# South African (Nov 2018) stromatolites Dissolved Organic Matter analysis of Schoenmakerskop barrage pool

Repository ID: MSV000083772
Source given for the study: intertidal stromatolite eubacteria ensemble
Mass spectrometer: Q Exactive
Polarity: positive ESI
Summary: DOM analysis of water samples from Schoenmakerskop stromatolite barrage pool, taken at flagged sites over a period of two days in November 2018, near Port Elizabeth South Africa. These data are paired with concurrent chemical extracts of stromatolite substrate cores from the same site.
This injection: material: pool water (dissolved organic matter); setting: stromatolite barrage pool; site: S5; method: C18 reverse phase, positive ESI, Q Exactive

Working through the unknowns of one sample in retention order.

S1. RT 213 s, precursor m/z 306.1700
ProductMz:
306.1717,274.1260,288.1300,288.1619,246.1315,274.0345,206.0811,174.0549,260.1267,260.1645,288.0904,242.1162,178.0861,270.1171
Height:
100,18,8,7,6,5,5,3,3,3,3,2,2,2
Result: Composition C17H24NO4+; not identified further. A better scan would help confirm this.

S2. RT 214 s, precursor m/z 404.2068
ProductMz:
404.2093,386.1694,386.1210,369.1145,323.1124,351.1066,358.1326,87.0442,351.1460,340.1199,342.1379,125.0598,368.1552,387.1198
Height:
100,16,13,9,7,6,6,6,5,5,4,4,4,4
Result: By mass alone: 125.0598 C7H9O2+, 87.0442 C4H7O2+.

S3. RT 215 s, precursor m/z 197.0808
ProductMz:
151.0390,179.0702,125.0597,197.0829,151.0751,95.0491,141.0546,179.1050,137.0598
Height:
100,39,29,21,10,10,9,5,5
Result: Tentatively beta-Hydroxypropiovanillone, COc1cc(C(=O)CCO)ccc1O (C10H12O4, [M+H]+). Likely class: Organooxygen compounds.
Ranked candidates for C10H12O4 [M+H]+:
beta-Hydroxypropiovanillone, COc1cc(C(=O)CCO)ccc1O, p=0.58
3-hydroxy-1-(3-hydroxy-4-methoxyphenyl)propan-1-one, COc1ccc(C(=O)CCO)cc1O, p=0.03
none of these, p=0.39
Peaks:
197.0829 C10H13O4+ precursor
179.0702 C10H11O3+ (H2O lost)
151.0751 C9H11O2+ (CH2O2 lost)
151.0390 C8H7O3+ (C2H6O lost)
141.0546 C7H9O3+ (C3H4O lost)
137.0598 C8H9O2+ (C2H4O2 lost)
125.0597 C7H9O2+ (C3H4O2 lost)
95.0491 C6H7O+ (C4H6O3 lost)

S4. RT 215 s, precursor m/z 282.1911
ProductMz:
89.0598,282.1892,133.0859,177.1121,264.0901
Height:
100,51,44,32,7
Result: Formula candidates: C12H28NO6+ (score 0.69, explains 59%). Under C12H28NO6+: assigned ions: 177.1121 C8H17O4+, 89.0598 C4H9O2+.

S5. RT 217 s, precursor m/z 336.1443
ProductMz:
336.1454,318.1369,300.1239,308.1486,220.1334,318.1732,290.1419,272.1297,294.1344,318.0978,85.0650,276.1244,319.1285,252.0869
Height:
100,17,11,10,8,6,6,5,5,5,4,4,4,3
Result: Tentative composition C17H22NO6+.

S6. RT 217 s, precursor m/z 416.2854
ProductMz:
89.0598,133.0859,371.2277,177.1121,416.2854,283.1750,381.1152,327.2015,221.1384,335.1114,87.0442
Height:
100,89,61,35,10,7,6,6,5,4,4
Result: Likely formula C18H38O9 ([M+NH4]+, ion C18H42NO9+). Likely class: Organooxygen compounds.
Ranked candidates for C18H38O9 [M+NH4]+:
3,6,9,12,15,18,21,24-octaoxahexacosan-1-ol, CCOCCOCCOCCOCCOCCOCCOCCOCCO, p=0.41
none of these, p=0.59
Peaks:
416.2854 C18H42NO9+ precursor
371.2277 C16H35O9+ (C2H7N lost)
327.2015 C14H31O8+ (C4H11NO lost)
283.1750 C12H27O7+ (C6H15NO2 lost)
221.1384 C10H21O5+ (C8H21NO4 lost)
177.1121 C8H17O4+
89.0598 C4H9O2+
87.0442 C4H7O2+

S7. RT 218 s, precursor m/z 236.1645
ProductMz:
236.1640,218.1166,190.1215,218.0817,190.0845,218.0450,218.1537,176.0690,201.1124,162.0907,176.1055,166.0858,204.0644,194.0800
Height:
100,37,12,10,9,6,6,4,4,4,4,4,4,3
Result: Tentative composition C14H22NO2+.

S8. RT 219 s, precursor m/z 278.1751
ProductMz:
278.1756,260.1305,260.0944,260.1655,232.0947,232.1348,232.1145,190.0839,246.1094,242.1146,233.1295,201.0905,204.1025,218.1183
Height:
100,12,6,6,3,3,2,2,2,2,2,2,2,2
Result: Tentative composition C16H24NO3+. A better scan would help confirm this.

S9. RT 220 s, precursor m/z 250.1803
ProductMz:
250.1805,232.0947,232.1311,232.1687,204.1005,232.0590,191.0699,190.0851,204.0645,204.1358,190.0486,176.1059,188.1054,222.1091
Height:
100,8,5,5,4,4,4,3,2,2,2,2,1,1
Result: Tentative composition C15H24NO2+.

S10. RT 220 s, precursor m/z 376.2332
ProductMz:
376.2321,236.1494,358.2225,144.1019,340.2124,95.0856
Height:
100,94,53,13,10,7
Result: A weak lead: LDGTS 8:1;O, C18H33NO7, [M+H]+.
Peaks:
376.2321 C18H34NO7+ precursor
358.2225 C18H32NO6+ (H2O lost)
340.2124 C18H30NO5+ (2 H2O lost)
236.1494 C10H22NO5+ (C8H12O2 lost)
144.1019 C7H14NO2+
95.0856 C7H11+

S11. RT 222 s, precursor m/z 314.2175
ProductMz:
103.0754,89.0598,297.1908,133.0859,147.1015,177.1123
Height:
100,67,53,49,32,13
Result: Likely hexaethylene glycol monomethyl ether, COCCOCCOCCOCCOCCOCCO (C13H28O7, [M+NH4]+).
Ranked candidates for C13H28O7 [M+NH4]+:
hexaethylene glycol monomethyl ether, COCCOCCOCCOCCOCCOCCO, p=0.80
none of these, p=0.20
Peaks:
297.1908 C13H29O7+ (NH3 lost)
147.1015 C7H15O3+ from *CCOCCOCCOC
103.0754 C5H11O2+ from *CCOCCOC
89.0598 C4H9O2+

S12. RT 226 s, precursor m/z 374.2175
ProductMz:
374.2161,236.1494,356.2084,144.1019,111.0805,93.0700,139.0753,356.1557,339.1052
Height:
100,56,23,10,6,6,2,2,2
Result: A weak lead: LDGTS 8:2;O, C18H31NO7, [M+H]+.
Peaks:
374.2161 C18H32NO7+ precursor
236.1494 C10H22NO5+ (C8H10O2 lost)
144.1019 C7H14NO2+
139.0753 C8H11O2+
111.0805 C7H11O+
93.0700 C7H9+

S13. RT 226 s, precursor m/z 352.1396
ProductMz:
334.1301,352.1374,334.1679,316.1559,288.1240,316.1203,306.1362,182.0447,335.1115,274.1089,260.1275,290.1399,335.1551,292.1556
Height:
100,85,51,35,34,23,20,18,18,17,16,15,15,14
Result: Composition C17H22NO7+; not identified further.

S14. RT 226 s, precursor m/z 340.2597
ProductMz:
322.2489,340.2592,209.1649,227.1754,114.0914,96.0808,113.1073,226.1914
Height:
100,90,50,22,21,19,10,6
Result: Likely O=C1CCCCCNC(=O)CCCCCNC(=O)CCCCCN1 (C18H33N3O3, [M+H]+).
Ranked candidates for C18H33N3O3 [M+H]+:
O=C1CCCCCNC(=O)CCCCCNC(=O)CCCCCN1, p=0.75
none of these, p=0.25
Peaks:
340.2592 C18H34N3O3+ precursor
322.2489 C18H32N3O2+ (H2O lost)
227.1754 C12H23N2O2+ (C6H11NO lost)
226.1914 C12H24N3O+ (C6H10O2 lost)
209.1649 C12H21N2O+ (C6H13NO2 lost)
114.0914 C6H12NO+
113.1073 C6H13N2+
96.0808 C6H10N+

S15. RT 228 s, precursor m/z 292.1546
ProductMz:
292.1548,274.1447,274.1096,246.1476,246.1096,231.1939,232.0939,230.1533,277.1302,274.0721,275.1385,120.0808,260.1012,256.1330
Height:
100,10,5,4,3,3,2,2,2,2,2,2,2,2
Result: Likely formula C16H21NO4 ([M+H]+, ion C16H22NO4+).

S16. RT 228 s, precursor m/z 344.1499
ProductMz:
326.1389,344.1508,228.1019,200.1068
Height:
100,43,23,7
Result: Tentative composition C19H22NO5+.
Peaks:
344.1508 C19H22NO5+ precursor
326.1389 C19H20NO4+ (H2O lost)
228.1019 C14H14NO2+ (C5H8O3 lost)
200.1068 C13H14NO+ (C6H8O4 lost)

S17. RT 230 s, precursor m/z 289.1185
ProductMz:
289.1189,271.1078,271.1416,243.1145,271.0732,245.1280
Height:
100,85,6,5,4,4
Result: Likely formula C15H16N2O4 ([M+H]+, ion C15H17N2O4+).
Peaks:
289.1189 C15H17N2O4+ precursor
271.1078 C15H15N2O3+ (H2O lost)
245.1280 C14H17N2O2+ (CO2 lost)

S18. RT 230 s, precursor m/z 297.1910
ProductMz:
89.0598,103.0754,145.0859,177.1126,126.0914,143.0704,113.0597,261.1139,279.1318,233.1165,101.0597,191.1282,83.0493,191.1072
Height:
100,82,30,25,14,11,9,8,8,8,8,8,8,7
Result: By mass alone: 126.0914 C7H12NO+, 103.0754 C5H11O2+, 89.0598 C4H9O2+, 83.0493 C5H7O+. Commonly read as 89.0598 (polyethylene glycol unit), though other structures fit.

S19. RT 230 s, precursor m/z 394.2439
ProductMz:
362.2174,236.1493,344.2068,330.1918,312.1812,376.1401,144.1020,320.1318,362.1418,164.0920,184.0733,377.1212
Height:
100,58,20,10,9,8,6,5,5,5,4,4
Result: Likely formula C18H35NO8 ([M+H]+, ion C18H36NO8+).
Peaks:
362.2174 C17H32NO7+ (CH4O lost)
344.2068 C17H30NO6+ (CH6O2 lost)
330.1918 C16H28NO6+ (C2H8O2 lost)
312.1812 C16H26NO5+ (C2H10O3 lost)
236.1493 C10H22NO5+ (C8H14O3 lost)
164.0920 C6H14NO4+
144.1020 C7H14NO2+

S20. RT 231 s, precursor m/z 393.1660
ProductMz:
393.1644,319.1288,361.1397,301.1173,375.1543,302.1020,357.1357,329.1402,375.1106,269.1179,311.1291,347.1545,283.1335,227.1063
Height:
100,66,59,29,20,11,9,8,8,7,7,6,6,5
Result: Tentative composition C19H25N2O7+.
Peaks:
393.1644 C19H25N2O7+ precursor
375.1543 C19H23N2O6+ (H2O lost)
361.1397 C18H21N2O6+ (CH4O lost)
319.1288 C16H19N2O5+ (C3H6O2 lost)
302.1020 C16H16NO5+ (C3H9NO2 lost)
301.1173 C16H17N2O4+ (C3H8O3 lost)
283.1335 C18H19O3+ (CH6N2O4 lost)
269.1179 C17H17O3+ (C2H8N2O4 lost)
227.1063 C15H15O2+ (C4H10N2O5 lost)

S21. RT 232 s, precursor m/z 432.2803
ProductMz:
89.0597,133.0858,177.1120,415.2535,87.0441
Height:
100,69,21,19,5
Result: Likely Nonaethylene glycol, OCCOCCOCCOCCOCCOCCOCCOCCOCCO (C18H38O10, [M+NH4]+). Likely class: Organooxygen compounds.
Ranked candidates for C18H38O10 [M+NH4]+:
Nonaethylene glycol, OCCOCCOCCOCCOCCOCCOCCOCCOCCO, p=0.88
none of these, p=0.12
Peaks:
415.2535 C18H39O10+ (NH3 lost)
177.1120 C8H17O4+ from *CCOCCOCCOCCO
89.0597 C4H9O2+ from *CCOCCO
87.0441 C4H7O2+

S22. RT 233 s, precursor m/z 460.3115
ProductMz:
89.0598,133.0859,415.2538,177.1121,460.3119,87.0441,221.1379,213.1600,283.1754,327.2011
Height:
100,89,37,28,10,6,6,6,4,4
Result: Tentatively PEG-10EO, CCOCCOCCOCCOCCOCCOCCOCCOCCOCCO (C20H42O10, [M+NH4]+).
Ranked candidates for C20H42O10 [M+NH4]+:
PEG-10EO, CCOCCOCCOCCOCCOCCOCCOCCOCCOCCO, p=0.53
none of these, p=0.47
Peaks:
460.3119 C20H46NO10+ precursor
415.2538 C18H39O10+ (C2H7N lost)
327.2011 C14H31O8+ (C6H15NO2 lost)
283.1754 C12H27O7+ (C8H19NO3 lost)
221.1379 C10H21O5+
177.1121 C8H17O4+
89.0598 C4H9O2+
87.0441 C4H7O2+

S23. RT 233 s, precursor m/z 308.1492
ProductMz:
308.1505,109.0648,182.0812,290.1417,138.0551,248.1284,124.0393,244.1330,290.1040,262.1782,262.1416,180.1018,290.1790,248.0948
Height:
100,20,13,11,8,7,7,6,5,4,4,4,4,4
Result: Likely formula C16H21NO5 ([M+H]+, ion C16H22NO5+).
Peaks:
308.1505 C16H22NO5+ precursor
248.1284 C14H18NO3+ (C2H4O2 lost)
244.1330 C15H18NO2+ (CH2O2 + H2O lost)
182.0812 C9H12NO3+ (C7H10O2 lost)
180.1018 C10H14NO2+ (C6H8O3 lost)
138.0551 C7H8NO2+ (C9H14O3 lost)
124.0393 C6H6NO2+ (C10H16O3 lost)
109.0648 C7H9O+ (C9H13NO4 lost)

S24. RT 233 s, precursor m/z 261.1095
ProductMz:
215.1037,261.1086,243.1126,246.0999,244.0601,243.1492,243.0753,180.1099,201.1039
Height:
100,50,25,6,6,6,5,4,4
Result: Losses from the precursor: CH2O2 to 215.1037.

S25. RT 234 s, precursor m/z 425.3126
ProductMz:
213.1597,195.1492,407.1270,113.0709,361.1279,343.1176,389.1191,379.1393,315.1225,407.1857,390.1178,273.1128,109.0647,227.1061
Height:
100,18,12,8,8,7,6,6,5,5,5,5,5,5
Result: Tentative composition C22H41N4O4+.
Peaks:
227.1061 C15H15O2+ (C7H26N4O2 lost)
213.1597 C11H21N2O2+
195.1492 C11H19N2O+
113.0709 C5H9N2O+
109.0647 C7H9O+

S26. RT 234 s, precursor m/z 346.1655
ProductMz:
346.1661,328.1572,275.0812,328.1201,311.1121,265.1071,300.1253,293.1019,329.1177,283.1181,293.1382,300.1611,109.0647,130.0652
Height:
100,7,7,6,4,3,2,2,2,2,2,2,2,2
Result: By mass alone: 130.0652 C9H8N+, 109.0647 C7H9O+. Commonly read as 130.0652 (indole methylene), though other structures fit.

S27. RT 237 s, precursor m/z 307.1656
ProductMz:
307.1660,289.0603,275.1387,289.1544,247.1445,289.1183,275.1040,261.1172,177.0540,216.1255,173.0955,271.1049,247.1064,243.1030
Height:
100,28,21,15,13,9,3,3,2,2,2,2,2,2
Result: Likely formula C16H22N2O4 ([M+H]+, ion C16H23N2O4+).
Ranked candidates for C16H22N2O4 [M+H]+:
Diatretol, COC1(CC(C)C)NC(=O)C(O)(Cc2ccccc2)NC1=O, p=0.23
none of these, p=0.77
Peaks:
307.1660 C16H23N2O4+ precursor
289.1544 C16H21N2O3+ (H2O lost)
275.1387 C15H19N2O3+ (CH4O lost)
247.1445 C14H19N2O2+ (C2H4O2 lost)
177.0540 C10H9O3+ (C6H14N2O lost)
173.0955 C12H13O+ (C4H10N2O3 lost)

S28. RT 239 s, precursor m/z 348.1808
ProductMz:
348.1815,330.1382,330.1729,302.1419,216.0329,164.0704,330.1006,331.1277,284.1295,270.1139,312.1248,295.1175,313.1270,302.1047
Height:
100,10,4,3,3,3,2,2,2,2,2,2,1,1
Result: Tentative composition C19H26NO5+. This spectrum alone may not be enough to confirm it.

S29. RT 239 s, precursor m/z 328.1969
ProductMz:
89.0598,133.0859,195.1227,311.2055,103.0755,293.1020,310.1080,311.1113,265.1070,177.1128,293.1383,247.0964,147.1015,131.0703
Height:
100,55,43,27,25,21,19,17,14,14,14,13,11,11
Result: [M+NH4]+ of C13H26O8; a weak lead is COC(=O)COCCOCCOCCOCCOCCO or something close to it. A better scan would help confirm this.
Ranked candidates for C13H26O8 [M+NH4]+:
COC(=O)COCCOCCOCCOCCOCCO, p=0.21
none of these, p=0.79
Peaks:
195.1227 C8H19O5+ (C5H11NO3 lost)
177.1128 C8H17O4+ (C5H13NO4 lost)
147.1015 C7H15O3+ (C6H15NO5 lost)
131.0703 C6H11O3+ (C7H19NO5 lost)
103.0755 C5H11O2+
89.0598 C4H9O2+
